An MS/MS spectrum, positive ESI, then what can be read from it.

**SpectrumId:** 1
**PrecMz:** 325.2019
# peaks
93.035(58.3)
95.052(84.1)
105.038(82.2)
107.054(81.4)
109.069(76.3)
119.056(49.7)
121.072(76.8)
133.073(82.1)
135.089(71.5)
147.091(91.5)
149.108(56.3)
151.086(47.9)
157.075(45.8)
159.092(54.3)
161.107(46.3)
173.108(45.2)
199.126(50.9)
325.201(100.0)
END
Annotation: Small ions: 173.108 C11H13N2+, 161.107 C10H13N2+, 159.092 C10H11N2+, 149.108 C9H13N2+. tR 298 s.

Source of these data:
Organism: Sarcophyton glaucum
Instrument: maXis
This injection: method: C18 reverse phase, ESI positive, maXis; genotype: clade F; latitude and longitude as deposited: 7.18 N, 134.36 E; material: soft coral tissue, dried; extract: dichloromethane-methanol (1:1)
Data set: Sarcophyton coral samples from Palau
